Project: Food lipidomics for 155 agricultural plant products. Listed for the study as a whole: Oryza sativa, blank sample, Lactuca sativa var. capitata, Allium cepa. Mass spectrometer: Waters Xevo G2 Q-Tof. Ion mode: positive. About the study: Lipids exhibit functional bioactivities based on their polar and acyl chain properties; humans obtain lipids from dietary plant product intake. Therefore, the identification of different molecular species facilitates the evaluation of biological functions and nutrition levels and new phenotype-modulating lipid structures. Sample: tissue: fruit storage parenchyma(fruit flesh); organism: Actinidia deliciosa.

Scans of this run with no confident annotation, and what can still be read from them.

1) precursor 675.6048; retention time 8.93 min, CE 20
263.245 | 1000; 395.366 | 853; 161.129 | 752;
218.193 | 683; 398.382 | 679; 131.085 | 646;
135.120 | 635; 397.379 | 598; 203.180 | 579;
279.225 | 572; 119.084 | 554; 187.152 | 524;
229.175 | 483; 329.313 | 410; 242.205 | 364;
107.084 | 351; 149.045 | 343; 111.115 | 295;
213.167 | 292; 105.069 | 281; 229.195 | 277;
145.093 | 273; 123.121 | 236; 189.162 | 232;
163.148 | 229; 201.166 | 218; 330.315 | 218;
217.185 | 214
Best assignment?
Composition C47H79O2+; not identified further. This ion alone may not settle the call. Much of the strong signal is not assigned to this ion.

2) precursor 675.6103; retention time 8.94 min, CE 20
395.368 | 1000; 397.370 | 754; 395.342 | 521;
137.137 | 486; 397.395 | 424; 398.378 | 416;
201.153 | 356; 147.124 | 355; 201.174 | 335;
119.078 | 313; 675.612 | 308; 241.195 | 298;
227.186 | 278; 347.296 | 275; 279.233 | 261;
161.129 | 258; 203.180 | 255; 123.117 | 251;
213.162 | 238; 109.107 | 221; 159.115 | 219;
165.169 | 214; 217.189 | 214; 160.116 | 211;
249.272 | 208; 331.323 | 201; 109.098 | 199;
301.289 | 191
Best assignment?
Composition C47H79O2+; not identified further. This ion alone may not settle the call. Much of the strong signal is not assigned to this ion.

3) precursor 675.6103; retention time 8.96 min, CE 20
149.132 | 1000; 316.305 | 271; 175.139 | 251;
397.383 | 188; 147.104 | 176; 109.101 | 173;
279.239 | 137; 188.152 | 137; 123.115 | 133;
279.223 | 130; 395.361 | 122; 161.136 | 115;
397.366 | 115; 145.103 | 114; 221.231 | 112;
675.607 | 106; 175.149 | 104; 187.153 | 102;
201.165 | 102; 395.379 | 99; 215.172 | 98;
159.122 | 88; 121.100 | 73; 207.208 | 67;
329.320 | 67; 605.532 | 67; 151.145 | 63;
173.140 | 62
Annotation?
Tentative composition C47H79O2+. This ion alone may not settle the call. Much of the strong signal is not assigned to this ion.

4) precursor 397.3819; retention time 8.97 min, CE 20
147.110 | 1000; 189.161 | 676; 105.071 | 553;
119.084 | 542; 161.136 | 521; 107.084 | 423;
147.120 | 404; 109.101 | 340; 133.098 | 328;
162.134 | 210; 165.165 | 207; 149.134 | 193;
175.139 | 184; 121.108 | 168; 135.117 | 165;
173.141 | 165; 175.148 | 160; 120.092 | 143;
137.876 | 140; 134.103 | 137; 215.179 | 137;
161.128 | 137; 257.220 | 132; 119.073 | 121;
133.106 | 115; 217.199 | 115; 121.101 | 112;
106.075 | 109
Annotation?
Tentative composition C29H49+. This scan alone may not settle the call. Much of the strong signal is not assigned to this ion.

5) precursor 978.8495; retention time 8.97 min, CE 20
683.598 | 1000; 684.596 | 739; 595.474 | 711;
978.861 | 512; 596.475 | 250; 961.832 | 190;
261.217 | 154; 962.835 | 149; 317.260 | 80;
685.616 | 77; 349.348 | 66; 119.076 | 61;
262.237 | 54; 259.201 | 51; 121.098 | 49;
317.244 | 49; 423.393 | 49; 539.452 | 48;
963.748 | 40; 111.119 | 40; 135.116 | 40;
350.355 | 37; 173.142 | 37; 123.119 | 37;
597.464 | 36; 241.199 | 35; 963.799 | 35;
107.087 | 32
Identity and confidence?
Composition C63H112NO6+; not identified further. Class: Glycerolipids. This scan alone may not settle the call.
Peak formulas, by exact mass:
- 961.832 C63H109O6+ (loss of NH3)
- 685.616 C45H81O4+
- 684.596 C44H78NO4+
- 683.598 C45H79O4+
- 595.474 C39H63O4+
- 349.348 C24H45O+
- 262.237 C14H32NO3+

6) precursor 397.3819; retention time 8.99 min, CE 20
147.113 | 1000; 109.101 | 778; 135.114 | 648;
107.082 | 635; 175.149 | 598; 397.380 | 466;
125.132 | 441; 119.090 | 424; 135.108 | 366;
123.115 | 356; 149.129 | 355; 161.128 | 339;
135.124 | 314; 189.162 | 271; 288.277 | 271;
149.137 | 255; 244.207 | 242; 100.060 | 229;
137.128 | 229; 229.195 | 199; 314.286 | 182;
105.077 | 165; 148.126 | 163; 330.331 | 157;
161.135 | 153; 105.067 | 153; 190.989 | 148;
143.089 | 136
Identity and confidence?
Tentative composition C29H49+. Possibly formed in the source. Much of the strong signal is not assigned to this ion.

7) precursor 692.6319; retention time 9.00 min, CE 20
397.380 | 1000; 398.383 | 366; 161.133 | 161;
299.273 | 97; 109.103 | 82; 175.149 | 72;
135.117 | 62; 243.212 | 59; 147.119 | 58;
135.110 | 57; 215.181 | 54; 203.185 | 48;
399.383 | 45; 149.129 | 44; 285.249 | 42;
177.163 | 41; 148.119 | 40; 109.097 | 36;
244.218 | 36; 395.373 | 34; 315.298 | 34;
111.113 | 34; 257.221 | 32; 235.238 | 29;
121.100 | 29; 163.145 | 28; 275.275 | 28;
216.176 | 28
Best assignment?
[M+NH4]+ of C47H78O2; probably SE 29:1/18:3, CCC=CCC=CCC=CCCCCCCCC(=O)OC1CCC2(C)C(=CCC3C2CCC2(C)C(C(C)CCC(CC)C(C)C)CCC32)C1 or a near isomer.
Possible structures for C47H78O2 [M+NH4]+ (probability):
- SE 29:1/18:3, CCC=CCC=CCC=CCCCCCCCC(=O)OC1CCC2(C)C(=CCC3C2CCC2(C)C(C(C)CCC(CC)C(C)C)CCC32)C1, p=0.37
- CCCCCC=CCC=CCC=CCCCCC(=O)OC1CCC2(C)C(=CCC3C2CCC2(C)C(C(C)CCC(CC)C(C)C)CCC32)C1, p=0.19
- CCC=CCC=CCC=CCCCCCCCCC(=O)OC1CCC2(C)C(=CCC3C2CCC2(C)C(C(C)CCC(C)C(C)C)CCC32)C1, p=0.10
- CC=C(CCC(C)C1CCC2C3CC=C4CC(OC(=O)CCCCCCCC=CCC=CCCCCC)CCC4(C)C3CCC12C)C(C)C, p=0.03
- none of these, p=0.31
Peak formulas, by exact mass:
- 397.380 C29H49+
- 299.273 C22H35+
- 243.212 C18H27+
- 215.181 C16H23+
- 177.163 C13H21+
- 175.149 C13H19+
- 161.133 C12H17+

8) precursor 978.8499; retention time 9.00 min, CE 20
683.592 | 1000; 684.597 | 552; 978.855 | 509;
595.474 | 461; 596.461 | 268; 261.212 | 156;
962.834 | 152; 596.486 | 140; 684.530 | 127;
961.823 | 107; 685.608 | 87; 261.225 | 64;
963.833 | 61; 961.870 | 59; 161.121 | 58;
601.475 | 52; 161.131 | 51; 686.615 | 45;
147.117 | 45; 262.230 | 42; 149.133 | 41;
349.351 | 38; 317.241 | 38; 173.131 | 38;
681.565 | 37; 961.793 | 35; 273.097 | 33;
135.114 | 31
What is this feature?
Composition C63H112NO6+; not identified further. This scan alone may not settle the call.
Peak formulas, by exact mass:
- 978.855 C63H112NO6+ (precursor)
- 961.823 C63H109O6+ (loss of NH3)
- 686.615 C44H80NO4+
- 685.608 C45H81O4+
- 684.597 C44H78NO4+
- 683.592 C45H79O4+
- 596.486 C35H66NO6+
- 595.474 C39H63O4+
- 161.131 C12H17+
- 149.133 C11H17+
- 147.117 C11H15+

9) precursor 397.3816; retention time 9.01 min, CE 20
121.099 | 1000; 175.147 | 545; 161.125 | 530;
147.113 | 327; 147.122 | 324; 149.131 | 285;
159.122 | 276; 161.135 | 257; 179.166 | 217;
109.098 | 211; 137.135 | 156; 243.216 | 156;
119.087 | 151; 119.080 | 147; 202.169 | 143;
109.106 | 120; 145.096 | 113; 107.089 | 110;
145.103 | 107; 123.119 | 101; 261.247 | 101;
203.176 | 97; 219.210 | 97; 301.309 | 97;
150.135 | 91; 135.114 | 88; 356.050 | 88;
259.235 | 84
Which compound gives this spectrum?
Tentative composition C29H49+. This scan alone may not settle the call. Much of the strong signal is not assigned to this ion.

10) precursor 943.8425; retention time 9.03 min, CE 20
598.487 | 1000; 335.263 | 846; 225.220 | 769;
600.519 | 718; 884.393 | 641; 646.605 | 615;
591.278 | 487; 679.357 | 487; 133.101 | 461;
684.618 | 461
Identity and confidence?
Tentative composition C59H111N2O6+. This ion alone may not settle the call.
Peak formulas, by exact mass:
- 684.618 C41H82NO6+
- 600.519 C35H70NO6+
- 225.220 C15H29O+
- 133.101 C10H13+

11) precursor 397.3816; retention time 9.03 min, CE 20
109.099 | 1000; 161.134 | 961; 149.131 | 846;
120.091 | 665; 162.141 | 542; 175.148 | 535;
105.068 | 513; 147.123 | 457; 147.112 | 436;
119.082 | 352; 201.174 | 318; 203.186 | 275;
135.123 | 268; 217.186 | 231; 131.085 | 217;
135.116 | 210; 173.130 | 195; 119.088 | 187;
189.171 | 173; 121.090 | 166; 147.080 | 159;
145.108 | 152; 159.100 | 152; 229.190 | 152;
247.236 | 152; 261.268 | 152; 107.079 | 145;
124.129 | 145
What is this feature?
Tentative composition C29H49+. This scan alone may not settle the call. Much of the strong signal is not assigned to this ion.

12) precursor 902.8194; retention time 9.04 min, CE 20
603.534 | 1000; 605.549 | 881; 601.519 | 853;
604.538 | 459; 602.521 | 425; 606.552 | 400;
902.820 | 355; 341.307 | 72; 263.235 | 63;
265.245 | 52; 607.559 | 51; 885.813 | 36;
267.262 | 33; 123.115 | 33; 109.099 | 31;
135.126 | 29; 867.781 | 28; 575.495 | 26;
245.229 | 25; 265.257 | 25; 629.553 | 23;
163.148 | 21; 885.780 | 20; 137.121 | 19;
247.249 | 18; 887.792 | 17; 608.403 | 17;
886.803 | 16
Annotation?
Composition C57H108NO6+; not identified further. This scan alone may not settle the call.
Peak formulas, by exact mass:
- 902.820 C57H108NO6+ (precursor)
- 605.549 C39H73O4+
- 603.534 C39H71O4+
- 601.519 C39H69O4+
- 341.307 C21H41O3+
- 263.235 C18H31O+

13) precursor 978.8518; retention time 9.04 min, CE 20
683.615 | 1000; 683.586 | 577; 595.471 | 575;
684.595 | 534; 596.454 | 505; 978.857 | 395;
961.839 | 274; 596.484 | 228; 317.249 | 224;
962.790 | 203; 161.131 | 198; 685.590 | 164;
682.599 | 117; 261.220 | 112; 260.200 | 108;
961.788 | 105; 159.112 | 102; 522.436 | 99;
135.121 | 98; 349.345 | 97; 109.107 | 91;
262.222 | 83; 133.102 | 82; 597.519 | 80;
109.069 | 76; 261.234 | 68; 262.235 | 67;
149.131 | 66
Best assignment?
Tentative composition C63H112NO6+. Class: Glycerolipids.
Peak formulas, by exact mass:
- 978.857 C63H112NO6+ (precursor)
- 684.595 C44H78NO4+
- 683.615 C42H83O6+
- 682.599 C41H80NO6+
- 597.519 C40H69O3+
- 596.484 C35H66NO6+
- 595.471 C39H63O4+
- 349.345 C24H45O+
- 317.249 C21H33O2+
- 262.235 C14H32NO3+
- 261.220 C18H29O+
- 260.200 C17H26NO+
- 161.131 C12H17+
- 149.131 C11H17+
- 133.102 C10H13+

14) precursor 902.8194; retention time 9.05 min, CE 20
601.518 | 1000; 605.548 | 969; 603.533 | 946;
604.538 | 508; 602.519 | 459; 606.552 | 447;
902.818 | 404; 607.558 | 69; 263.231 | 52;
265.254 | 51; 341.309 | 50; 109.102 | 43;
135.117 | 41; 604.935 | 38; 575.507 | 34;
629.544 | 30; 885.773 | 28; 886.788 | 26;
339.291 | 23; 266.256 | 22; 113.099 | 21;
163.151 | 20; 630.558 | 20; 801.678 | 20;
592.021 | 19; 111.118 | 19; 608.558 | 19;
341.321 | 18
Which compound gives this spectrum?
Composition C57H108NO6+; not identified further. This scan alone may not settle the call.
Peak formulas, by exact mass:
- 902.818 C57H108NO6+ (precursor)
- 605.548 C39H73O4+
- 603.533 C39H71O4+
- 601.518 C39H69O4+
- 265.254 C18H33O+
- 109.102 C8H13+

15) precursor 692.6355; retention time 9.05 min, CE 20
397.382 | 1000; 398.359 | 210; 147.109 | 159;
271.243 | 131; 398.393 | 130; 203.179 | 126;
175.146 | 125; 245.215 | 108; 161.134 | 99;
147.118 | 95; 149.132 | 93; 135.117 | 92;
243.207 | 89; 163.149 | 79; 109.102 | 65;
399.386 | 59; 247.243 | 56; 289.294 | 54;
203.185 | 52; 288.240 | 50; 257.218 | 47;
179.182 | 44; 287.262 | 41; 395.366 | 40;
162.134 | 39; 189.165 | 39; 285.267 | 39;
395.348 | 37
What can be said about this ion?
Likely the lipid CE 20:3 (C47H78O2, [M+NH4]+).
Peak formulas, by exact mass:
- 397.382 C29H49+
- 271.243 C20H31+
- 247.243 C18H31+
- 203.179 C15H23+
- 163.149 C12H19+
- 161.134 C12H17+
- 149.132 C11H17+
- 147.118 C11H15+
- 109.102 C8H13+

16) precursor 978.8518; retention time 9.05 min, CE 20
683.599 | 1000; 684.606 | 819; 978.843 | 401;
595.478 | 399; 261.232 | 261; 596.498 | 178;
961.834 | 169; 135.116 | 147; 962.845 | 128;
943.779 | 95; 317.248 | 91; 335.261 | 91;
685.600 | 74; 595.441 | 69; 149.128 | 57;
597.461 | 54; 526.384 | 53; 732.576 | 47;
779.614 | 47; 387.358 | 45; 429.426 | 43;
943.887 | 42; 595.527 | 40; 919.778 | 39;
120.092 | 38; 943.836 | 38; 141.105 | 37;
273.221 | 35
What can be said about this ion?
Tentative composition C63H112NO6+. Class: Glycerolipids.
Peak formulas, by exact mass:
- 978.843 C63H112NO6+ (precursor)
- 779.614 C50H83O6+
- 683.599 C45H79O4+
- 596.498 C39H66NO3+
- 595.478 C39H63O4+
- 595.441 C38H59O5+
- 429.426 C27H57O3+
- 387.358 C27H47O+
- 317.248 C21H33O2+

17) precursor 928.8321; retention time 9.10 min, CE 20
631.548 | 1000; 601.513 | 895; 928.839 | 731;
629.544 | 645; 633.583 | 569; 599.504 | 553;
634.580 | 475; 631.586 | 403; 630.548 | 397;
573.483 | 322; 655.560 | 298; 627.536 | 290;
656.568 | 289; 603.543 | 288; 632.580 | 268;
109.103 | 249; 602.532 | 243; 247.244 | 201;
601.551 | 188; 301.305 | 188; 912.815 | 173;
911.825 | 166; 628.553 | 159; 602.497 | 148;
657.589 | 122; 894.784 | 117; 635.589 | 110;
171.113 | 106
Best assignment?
Tentative composition C59H110NO6+. Class: Glycerolipids.
Peak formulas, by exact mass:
- 928.839 C59H110NO6+ (precursor)
- 894.784 C58H104NO5+ (loss of CH6O)
- 656.568 C42H74NO4+
- 655.560 C43H75O4+
- 634.580 C40H76NO4+
- 633.583 C41H77O4+
- 632.580 C37H78NO6+
- 631.586 C38H79O6+
- 630.548 C40H72NO4+
- 629.544 C41H73O4+
- 628.553 C37H74NO6+
- 627.536 C41H71O4+
- 602.532 C35H72NO6+
- 601.551 C40H73O3+
- 601.513 C39H69O4+
- 599.504 C39H67O4+
- 573.483 C37H65O4+
- 247.244 C18H31+

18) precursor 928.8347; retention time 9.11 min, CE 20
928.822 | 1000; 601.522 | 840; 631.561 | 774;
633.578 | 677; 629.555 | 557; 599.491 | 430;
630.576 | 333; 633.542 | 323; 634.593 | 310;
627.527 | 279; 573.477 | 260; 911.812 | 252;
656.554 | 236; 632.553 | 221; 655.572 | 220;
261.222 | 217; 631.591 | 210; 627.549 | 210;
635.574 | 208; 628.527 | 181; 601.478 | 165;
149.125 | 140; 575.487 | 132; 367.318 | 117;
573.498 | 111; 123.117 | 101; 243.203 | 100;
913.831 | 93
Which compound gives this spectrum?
Tentative composition C59H110NO6+.
Peak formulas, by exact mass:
- 911.812 C59H107O6+ (loss of NH3)
- 633.578 C41H77O4+
- 633.542 C40H73O5+
- 631.591 C38H79O6+
- 631.561 C41H75O4+
- 630.576 C41H76NO3+
- 629.555 C41H73O4+
- 628.527 C40H70NO4+
- 601.522 C39H69O4+
- 601.478 C38H65O5+
- 367.318 C23H43O3+
- 261.222 C18H29O+
- 123.117 C9H15+

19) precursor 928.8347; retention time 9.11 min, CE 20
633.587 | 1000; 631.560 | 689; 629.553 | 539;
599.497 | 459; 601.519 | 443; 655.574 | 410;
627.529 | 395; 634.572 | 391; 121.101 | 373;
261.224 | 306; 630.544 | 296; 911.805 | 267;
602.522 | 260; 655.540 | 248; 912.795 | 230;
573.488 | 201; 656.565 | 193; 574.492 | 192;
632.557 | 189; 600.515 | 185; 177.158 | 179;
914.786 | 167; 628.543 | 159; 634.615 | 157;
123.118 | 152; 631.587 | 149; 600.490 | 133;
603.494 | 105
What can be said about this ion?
Tentative composition C59H110NO6+.
Peak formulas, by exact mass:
- 912.795 C58H106NO6+ (loss of CH4)
- 911.805 C59H107O6+ (loss of NH3)
- 656.565 C42H74NO4+
- 634.615 C41H80NO3+
- 634.572 C40H76NO4+
- 633.587 C41H77O4+
- 632.557 C40H74NO4+
- 631.587 C38H79O6+
- 631.560 C41H75O4+
- 630.544 C40H72NO4+
- 629.553 C41H73O4+
- 627.529 C41H71O4+
- 603.494 C38H67O5+
- 601.519 C39H69O4+
- 600.515 C35H70NO6+
- 573.488 C37H65O4+
- 261.224 C18H29O+
- 123.118 C9H15+
